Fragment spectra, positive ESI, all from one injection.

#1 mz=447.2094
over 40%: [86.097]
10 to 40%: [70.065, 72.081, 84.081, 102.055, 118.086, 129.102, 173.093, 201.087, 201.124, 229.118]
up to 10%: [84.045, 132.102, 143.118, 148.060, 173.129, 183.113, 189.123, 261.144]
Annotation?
Ion C18H31N4O9+, likely [M+H]+ of C18H30N4O9; structure open. Observed at 0.7 min.
Assigned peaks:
- 70.065 = C4H8N+
- 72.081 = C4H10N+
- 84.045 = C4H6NO+
- 84.081 = C5H10N+
- 86.097 = C5H12N+
- 102.055 = C4H8NO2+
- 118.086 = C5H12NO2+
- 129.102 = C6H13N2O+
- 132.102 = C6H14NO2+
- 143.118 = C7H15N2O+
- 148.060 = C5H10NO4+
- 173.093 = C7H13N2O3+
- 173.129 = C8H17N2O2+
- 183.113 = C9H15N2O2+
- 189.123 = C8H17N2O3+
- 201.087 = C8H13N2O4+
- 201.124 = C9H17N2O3+
- 229.118 = C10H17N2O4+
- 261.144 = C11H21N2O5+

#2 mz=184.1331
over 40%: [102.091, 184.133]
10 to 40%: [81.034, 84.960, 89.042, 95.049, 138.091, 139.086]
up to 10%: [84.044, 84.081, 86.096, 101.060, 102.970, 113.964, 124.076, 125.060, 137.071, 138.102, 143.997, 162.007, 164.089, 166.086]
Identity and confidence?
Ion C10H18NO2+, likely [M+H]+ of C10H17NO2; structure open. Observed at 0.7 min.
Assigned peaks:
- 81.034 = C5H5O+
- 84.044 = C4H6NO+
- 84.081 = C5H10N+
- 86.096 = C5H12N+ (loss of C5H6O2)
- 95.049 = C6H7O+ (loss of C4H11NO)
- 101.060 = C5H9O2+ (loss of C5H9N)
- 102.091 = C5H12NO+ (loss of C5H6O)
- 124.076 = C7H10NO+ (loss of C3H8O)
- 125.060 = C7H9O2+ (loss of C3H9N)
- 138.091 = C8H12NO+ (loss of C2H6O)
- 184.133 = precursor

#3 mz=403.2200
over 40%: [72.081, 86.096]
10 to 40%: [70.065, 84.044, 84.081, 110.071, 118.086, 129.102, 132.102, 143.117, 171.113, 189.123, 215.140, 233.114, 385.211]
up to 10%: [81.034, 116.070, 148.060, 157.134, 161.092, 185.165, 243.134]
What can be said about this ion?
Mass differences fit H2O to 385.211. Fragments with one fitting formula: 161.092 C6H13N2O3+, 157.134 C8H17N2O+, 132.102 C6H14NO2+, 118.086 C5H12NO2+, 116.070 C5H10NO2+, 110.071 C5H8N3+, 86.096 C5H12N+, 84.081 C5H10N+, 84.044 C4H6NO+, 81.034 C5H5O+, 72.081 C4H10N+, 70.065 C4H8N+. Often a marker: 110.071 (histidine immonium), 86.096 (leucine or isoleucine immonium), 84.081 (lysine or pipecolate immonium); isomers are possible. Candidate ion formulas, none certain: C18H27N8O3+ (score 0.10, explains 100%). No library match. Observed at 0.7 min.

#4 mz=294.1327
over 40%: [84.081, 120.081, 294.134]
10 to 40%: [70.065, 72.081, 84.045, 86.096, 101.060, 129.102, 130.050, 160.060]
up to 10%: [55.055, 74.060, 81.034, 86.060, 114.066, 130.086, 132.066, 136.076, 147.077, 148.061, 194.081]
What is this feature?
Candidate ion formulas, none certain: C15H20NO5+ (score 0.87, explains 87%). If right, neutral C15H19NO5, [M+H]+. Assuming C15H20NO5+: assigned ions: 194.081 C10H12NO3+, 160.060 C6H10NO4+, 148.061 C5H10NO4+, 136.076 C8H10NO+, 132.066 C5H10NO3+, 130.086 C6H12NO2+, 130.050 C5H8NO3+, 120.081 C8H10N+, 101.060 C5H9O2+, 86.096 C5H12N+, 86.060 C4H8NO+, 84.081 C5H10N+, 84.045 C4H6NO+, 81.034 C5H5O+, 74.060 C3H8NO+, 72.081 C4H10N+, 70.065 C4H8N+, 55.055 C4H7+. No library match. Observed at 0.6 min.

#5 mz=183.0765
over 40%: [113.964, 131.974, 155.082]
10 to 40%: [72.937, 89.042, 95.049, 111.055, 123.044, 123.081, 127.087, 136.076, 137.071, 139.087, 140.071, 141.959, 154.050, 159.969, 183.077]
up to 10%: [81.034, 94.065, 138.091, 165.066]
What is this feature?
Best ion formula, uncertain: C8H11N2O3+. This spectrum alone may not be enough to confirm it. Observed at 0.8 min.

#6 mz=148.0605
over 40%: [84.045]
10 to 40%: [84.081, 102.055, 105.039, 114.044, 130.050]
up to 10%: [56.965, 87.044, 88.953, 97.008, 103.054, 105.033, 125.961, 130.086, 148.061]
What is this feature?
[M+H]+ of C5H9NO4; best candidate, uncertain: glutamic acid, NC(CCC(=O)O)C(=O)O. Class: Carboxylic acids and derivatives. Observed at 0.6 min.
Possible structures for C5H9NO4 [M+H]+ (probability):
- glutamic acid, NC(CCC(=O)O)C(=O)O, p=0.55
- not listed, p=0.45
Assigned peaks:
- 84.045 = C4H6NO+ (loss of CH2O2 + H2O)
- 87.044 = C4H7O2+ (loss of CH3NO2)
- 102.055 = C4H8NO2+ (loss of CH2O2)
- 130.050 = C5H8NO3+ (loss of H2O)
- 148.061 = precursor

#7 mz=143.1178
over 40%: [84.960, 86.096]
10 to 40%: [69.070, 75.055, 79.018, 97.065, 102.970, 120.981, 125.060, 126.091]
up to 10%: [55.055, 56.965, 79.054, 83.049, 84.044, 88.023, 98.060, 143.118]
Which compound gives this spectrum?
Best ion formula, uncertain: C7H15N2O+. Much of the strong signal is not assigned to this ion. Observed at 0.6 min.

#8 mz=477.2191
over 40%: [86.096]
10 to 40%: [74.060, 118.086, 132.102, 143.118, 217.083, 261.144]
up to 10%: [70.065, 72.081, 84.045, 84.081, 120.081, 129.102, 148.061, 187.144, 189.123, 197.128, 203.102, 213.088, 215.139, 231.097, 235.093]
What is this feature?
Fragments with one fitting formula: 129.102 C6H13N2O+, 120.081 C8H10N+, 118.086 C5H12NO2+, 86.096 C5H12N+, 84.081 C5H10N+, 84.045 C4H6NO+, 74.060 C3H8NO+, 72.081 C4H10N+, 70.065 C4H8N+. Often a marker: 86.096 (leucine or isoleucine immonium); isomers are possible. Candidate ion formulas, none certain: C19H33N4O10+ (score 0.13, explains 100%). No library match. Observed at 0.7 min.

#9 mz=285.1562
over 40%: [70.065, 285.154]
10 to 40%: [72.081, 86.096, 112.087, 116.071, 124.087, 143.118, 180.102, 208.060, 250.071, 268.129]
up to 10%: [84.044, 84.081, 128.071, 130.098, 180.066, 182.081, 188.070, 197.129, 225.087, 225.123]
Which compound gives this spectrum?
Best ion formula, uncertain: C12H21N4O4+. Observed at 0.7 min.
Assigned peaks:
- 70.065 = C4H8N+
- 72.081 = C4H10N+
- 84.044 = C4H6NO+
- 84.081 = C5H10N+
- 86.096 = C5H12N+
- 112.087 = C5H10N3+
- 116.071 = C5H10NO2+
- 124.087 = C6H10N3+
- 128.071 = C6H10NO2+
- 130.098 = C5H12N3O+
- 143.118 = C7H15N2O+
- 180.066 = C9H10NO3+
- 180.102 = C10H14NO2+
- 182.081 = C9H12NO3+
- 188.070 = C11H10NO2+ (loss of CH11N3O2)
- 197.129 = C10H17N2O2+ (loss of C2H4N2O2)
- 225.087 = C10H13N2O4+ (loss of C2H8N2)
- 225.123 = C11H17N2O3+ (loss of CH4N2O)
- 268.129 = C12H18N3O4+ (loss of NH3)
- 285.154 = precursor

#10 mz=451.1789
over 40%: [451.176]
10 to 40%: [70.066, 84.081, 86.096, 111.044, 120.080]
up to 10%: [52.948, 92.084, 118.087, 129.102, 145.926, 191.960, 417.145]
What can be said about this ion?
Fragments with one fitting formula: 120.080 C8H10N+, 118.087 C5H12NO2+, 86.096 C5H12N+, 84.081 C5H10N+, 70.066 C4H8N+. Often a marker: 120.080 (phenylalanine immonium), 86.096 (leucine or isoleucine immonium), 84.081 (lysine or pipecolate immonium); isomers are possible. Formula: undetermined. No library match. Observed at 0.7 min.

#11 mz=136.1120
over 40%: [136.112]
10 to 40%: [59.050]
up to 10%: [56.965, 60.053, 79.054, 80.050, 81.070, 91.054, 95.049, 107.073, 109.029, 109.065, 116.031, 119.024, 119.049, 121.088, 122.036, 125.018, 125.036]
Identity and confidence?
Best ion formula, uncertain: C9H14N+. This spectrum alone may not be enough to confirm it. Observed at 0.6 min.

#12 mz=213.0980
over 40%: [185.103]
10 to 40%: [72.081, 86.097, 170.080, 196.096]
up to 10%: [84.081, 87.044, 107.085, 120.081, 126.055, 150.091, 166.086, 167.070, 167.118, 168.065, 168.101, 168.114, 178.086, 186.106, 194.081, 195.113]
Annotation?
Ion C8H13N4O3+, likely [M+H]+ of C8H12N4O3; structure open. Observed at 0.8 min.
Possible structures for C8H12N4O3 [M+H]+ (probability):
- CN(C=O)c1c(N)n(C)c(=O)n(C)c1=O, p=0.53
- not listed, p=0.47
Assigned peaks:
- 72.081 = C4H10N+
- 84.081 = C5H10N+
- 86.097 = C5H12N+
- 87.044 = C4H7O2+
- 126.055 = C6H8NO2+ (loss of C2H5N3O)
- 170.080 = C6H10N4O2+•
- 185.103 = C7H13N4O2+ (loss of CO)
- 196.096 = C8H12N4O2+•

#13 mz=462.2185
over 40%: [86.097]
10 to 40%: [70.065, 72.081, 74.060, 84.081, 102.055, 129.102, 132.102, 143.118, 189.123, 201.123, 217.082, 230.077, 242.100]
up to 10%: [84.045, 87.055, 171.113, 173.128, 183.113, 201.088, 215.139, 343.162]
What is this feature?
Fragments with one fitting formula: 132.102 C6H14NO2+, 102.055 C4H8NO2+, 86.097 C5H12N+, 84.081 C5H10N+, 84.045 C4H6NO+, 74.060 C3H8NO+, 72.081 C4H10N+, 70.065 C4H8N+. Often a marker: 86.097 (leucine or isoleucine immonium); isomers are possible. Formula: undetermined. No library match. Observed at 0.6 min.

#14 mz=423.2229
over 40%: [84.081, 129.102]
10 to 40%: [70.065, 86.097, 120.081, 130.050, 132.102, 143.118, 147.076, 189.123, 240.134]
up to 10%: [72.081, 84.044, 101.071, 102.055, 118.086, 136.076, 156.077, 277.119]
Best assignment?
[M+H]+ of C20H30N4O6; a weak lead is glutamylphenylalanyllysine, NCCCCC(NC(=O)C(Cc1ccccc1)NC(=O)C(N)CCC(=O)O)C(=O)O or something close to it. Observed at 0.7 min.
Possible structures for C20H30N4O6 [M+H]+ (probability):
- glutamylphenylalanyllysine, NCCCCC(NC(=O)C(Cc1ccccc1)NC(=O)C(N)CCC(=O)O)C(=O)O, p=0.53
- Lys-Glu-Phe, NCCCCC(N)C(=O)NC(CCC(=O)O)C(=O)NC(Cc1ccccc1)C(=O)O, p=0.07
- Glu-Lys-Phe, NCCCCC(NC(=O)C(N)CCC(=O)O)C(=O)NC(Cc1ccccc1)C(=O)O, p=0.04
- not listed, p=0.36
Assigned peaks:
- 70.065 = C4H8N+
- 72.081 = C4H10N+
- 84.044 = C4H6NO+
- 84.081 = C5H10N+
- 86.097 = C5H12N+
- 101.071 = C4H9N2O+
- 102.055 = C4H8NO2+
- 118.086 = C5H12NO2+
- 120.081 = C8H10N+
- 129.102 = C6H13N2O+
- 130.050 = C5H8NO3+
- 132.102 = C6H14NO2+
- 136.076 = C8H10NO+
- 143.118 = C7H15N2O+
- 147.076 = C5H11N2O3+
- 156.077 = C6H10N3O2+
- 189.123 = C8H17N2O3+
- 240.134 = C11H18N3O3+
- 277.119 = C14H17N2O4+

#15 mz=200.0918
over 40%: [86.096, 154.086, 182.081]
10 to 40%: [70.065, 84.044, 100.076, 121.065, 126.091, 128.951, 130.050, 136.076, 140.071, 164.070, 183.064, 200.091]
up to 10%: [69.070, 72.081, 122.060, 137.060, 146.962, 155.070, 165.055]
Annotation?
Ion C9H14NO4+, likely [M+H]+ of C9H13NO4; structure open. This scan alone may not settle the call. Observed at 0.5 min.
Possible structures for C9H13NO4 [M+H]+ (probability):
- 1-butanoyl-5-oxopyrrolidine-2-carboxylic acid, CCCC(=O)N1C(=O)CCC1C(=O)O, p=0.19
- 1-(2-methylpropanoyl)-5-oxopyrrolidine-2-carboxylic acid, CC(C)C(=O)N1C(=O)CCC1C(=O)O, p=0.05
- O=C1CCC(C(=O)OCC=CCO)N1 (in silico), p=0.03
- not listed, p=0.73
Assigned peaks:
- 69.070 = C5H9+
- 70.065 = C4H8N+
- 72.081 = C4H10N+
- 84.044 = C4H6NO+
- 86.096 = C5H12N+
- 100.076 = C5H10NO+
- 121.065 = C8H9O+ (loss of CH5NO3)
- 122.060 = C7H8NO+ (loss of C2H6O3)
- 126.091 = C7H12NO+ (loss of C2H2O3)
- 130.050 = C5H8NO3+ (loss of C4H6O)
- 136.076 = C8H10NO+ (loss of CH2O2 + H2O)
- 137.060 = C8H9O2+ (loss of CH5NO2)
- 140.071 = C7H10NO2+ (loss of C2H4O2)
- 154.086 = C8H12NO2+ (loss of CH2O2)
- 155.070 = C8H11O3+ (loss of CH3NO)
- 164.070 = C9H10NO2+ (loss of 2 H2O)
- 165.055 = C9H9O3+ (loss of H2O + NH3)
- 182.081 = C9H12NO3+ (loss of H2O)
- 183.064 = C9H11O4+ (loss of NH3)
- 200.091 = precursor

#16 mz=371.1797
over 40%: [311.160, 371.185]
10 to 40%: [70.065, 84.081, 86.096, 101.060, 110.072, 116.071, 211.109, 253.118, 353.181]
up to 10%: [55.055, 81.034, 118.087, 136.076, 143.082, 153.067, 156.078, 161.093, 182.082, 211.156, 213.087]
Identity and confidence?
Mass differences fit C2H4O2 to 311.160. Fragments with one fitting formula: 136.076 C8H10NO+, 118.087 C5H12NO2+, 116.071 C5H10NO2+, 86.096 C5H12N+, 84.081 C5H10N+, 81.034 C5H5O+, 70.065 C4H8N+, 55.055 C4H7+. Often a marker: 136.076 (tyrosine immonium), 86.096 (leucine or isoleucine immonium), 84.081 (lysine or pipecolate immonium); isomers are possible. Formula: undetermined. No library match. Observed at 0.6 min.

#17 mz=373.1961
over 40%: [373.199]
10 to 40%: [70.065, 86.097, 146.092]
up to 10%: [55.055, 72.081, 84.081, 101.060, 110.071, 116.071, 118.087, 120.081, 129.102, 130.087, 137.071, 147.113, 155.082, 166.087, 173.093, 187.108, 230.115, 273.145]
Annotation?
Fragments with one fitting formula: 146.092 C5H12N3O2+, 137.071 C7H9N2O+, 130.087 C6H12NO2+, 120.081 C8H10N+, 118.087 C5H12NO2+, 116.071 C5H10NO2+, 110.071 C5H8N3+, 101.060 C5H9O2+, 86.097 C5H12N+, 84.081 C5H10N+, 72.081 C4H10N+, 70.065 C4H8N+, 55.055 C4H7+. Often a marker: 120.081 (phenylalanine immonium), 110.071 (histidine immonium), 86.097 (leucine or isoleucine immonium); isomers are possible. Formula: undetermined. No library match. Observed at 0.6 min.

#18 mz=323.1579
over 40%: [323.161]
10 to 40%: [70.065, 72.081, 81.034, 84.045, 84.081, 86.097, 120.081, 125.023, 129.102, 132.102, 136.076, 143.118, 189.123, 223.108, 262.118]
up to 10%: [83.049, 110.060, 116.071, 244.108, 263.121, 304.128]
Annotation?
Fragments with one fitting formula: 132.102 C6H14NO2+, 125.023 C6H5O3+, 120.081 C8H10N+, 116.071 C5H10NO2+, 86.097 C5H12N+, 84.081 C5H10N+, 84.045 C4H6NO+, 83.049 C5H7O+, 81.034 C5H5O+, 72.081 C4H10N+, 70.065 C4H8N+. Often a marker: 120.081 (phenylalanine immonium), 86.097 (leucine or isoleucine immonium), 84.081 (lysine or pipecolate immonium); isomers are possible. Candidate ion formulas, none certain: C14H24N2NaO5+ (score 0.12, explains 93%). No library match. Observed at 0.7 min.

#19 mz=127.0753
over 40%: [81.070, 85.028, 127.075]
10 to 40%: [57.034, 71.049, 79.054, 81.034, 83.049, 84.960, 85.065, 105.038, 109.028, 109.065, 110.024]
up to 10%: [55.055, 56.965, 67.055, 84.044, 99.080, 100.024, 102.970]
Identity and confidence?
Ion C7H11O2+, likely [M+H]+ of C7H10O2; structure open. Observed at 0.6 min.
Possible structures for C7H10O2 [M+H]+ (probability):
- 2-oxohept-3-enal, CCCC=CC(=O)C=O, p=0.08
- 5-propylfuran-3-one, CCCC1=CC(=O)CO1, p=0.06
- 2-propylbut-2-enedial, CCCC(C=O)=CC=O, p=0.04
- 4-oxohept-2-enal, CCCC(=O)C=CC=O, p=0.04
- not listed, p=0.78
Assigned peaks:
- 55.055 = C4H7+ (loss of C3H4O2)
- 57.034 = C3H5O+ (loss of C4H6O)
- 67.055 = C5H7+ (loss of C2H4O2)
- 71.049 = C4H7O+ (loss of C3H4O)
- 79.054 = C6H7+ (loss of CH4O2)
- 81.034 = C5H5O+ (loss of C2H6O)
- 81.070 = C6H9+ (loss of CH2O2)
- 83.049 = C5H7O+ (loss of C2H4O)
- 85.028 = C4H5O2+ (loss of C3H6)
- 85.065 = C5H9O+ (loss of C2H2O)
- 99.080 = C6H11O+ (loss of CO)
- 109.065 = C7H9O+ (loss of H2O)
- 127.075 = precursor

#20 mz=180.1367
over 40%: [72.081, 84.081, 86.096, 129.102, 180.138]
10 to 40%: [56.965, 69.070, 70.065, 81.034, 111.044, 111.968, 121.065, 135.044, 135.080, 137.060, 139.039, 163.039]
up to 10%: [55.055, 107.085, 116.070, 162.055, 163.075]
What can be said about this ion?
Fragments with one fitting formula: 107.085 C8H11+, 86.096 C5H12N+, 84.081 C5H10N+, 81.034 C5H5O+, 72.081 C4H10N+, 70.065 C4H8N+, 69.070 C5H9+, 55.055 C4H7+. Often a marker: 86.096 (leucine or isoleucine immonium), 84.081 (lysine or pipecolate immonium), 70.065 (proline immonium); isomers are possible. Formula: undetermined. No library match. Observed at 0.7 min.

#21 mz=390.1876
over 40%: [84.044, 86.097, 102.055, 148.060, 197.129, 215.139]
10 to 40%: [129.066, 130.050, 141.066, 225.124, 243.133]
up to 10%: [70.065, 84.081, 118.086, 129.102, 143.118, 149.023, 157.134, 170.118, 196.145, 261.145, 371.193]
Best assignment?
[M+H]+ of C16H27N3O8; a weak lead is Glu-Leu-Glu, CC(C)CC(NC(=O)C(N)CCC(=O)O)C(=O)NC(CCC(=O)O)C(=O)O or something close to it. Class: Polypeptides. Observed at 0.6 min.
Possible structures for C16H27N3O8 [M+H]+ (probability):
- Glu-Leu-Glu, CC(C)CC(NC(=O)C(N)CCC(=O)O)C(=O)NC(CCC(=O)O)C(=O)O, p=0.62
- Glu-Ile-Glu, CCC(C)C(NC(=O)C(N)CCC(=O)O)C(=O)NC(CCC(=O)O)C(=O)O, p=0.04
- not listed, p=0.34
Assigned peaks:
- 70.065 = C4H8N+
- 84.044 = C4H6NO+
- 84.081 = C5H10N+
- 86.097 = C5H12N+
- 102.055 = C4H8NO2+
- 118.086 = C5H12NO2+
- 129.066 = C5H9N2O2+
- 129.102 = C6H13N2O+
- 130.050 = C5H8NO3+
- 141.066 = C6H9N2O2+
- 143.118 = C7H15N2O+
- 148.060 = C5H10NO4+
- 149.023 = C8H5O3+
- 157.134 = C8H17N2O+
- 170.118 = C9H16NO2+
- 196.145 = C10H18N3O+
- 197.129 = C10H17N2O2+
- 215.139 = C10H19N2O3+
- 225.124 = C11H17N2O3+
- 243.133 = C11H19N2O4+
- 261.145 = C11H21N2O5+

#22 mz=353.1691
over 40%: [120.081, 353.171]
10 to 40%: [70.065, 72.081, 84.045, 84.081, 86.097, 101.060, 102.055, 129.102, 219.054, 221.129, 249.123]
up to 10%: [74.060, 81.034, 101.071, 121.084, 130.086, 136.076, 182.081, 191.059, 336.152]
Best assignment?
Fragments with one fitting formula: 120.081 C8H10N+, 102.055 C4H8NO2+, 101.071 C4H9N2O+, 86.097 C5H12N+, 84.081 C5H10N+, 84.045 C4H6NO+, 81.034 C5H5O+, 74.060 C3H8NO+, 72.081 C4H10N+, 70.065 C4H8N+. Often a marker: 120.081 (phenylalanine immonium), 86.097 (leucine or isoleucine immonium), 84.081 (lysine or pipecolate immonium); isomers are possible. Candidate ion formulas, none certain: C17H25N2O6+ (score 0.24, explains 88%). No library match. Observed at 0.7 min.

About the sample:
Organism or sample type: Homo sapiens
MS platform: Q Exactive
Dose: 20 mg feces
Material: feces
Method: C18 RP-UHPLC Q Exactive positive
Dataset: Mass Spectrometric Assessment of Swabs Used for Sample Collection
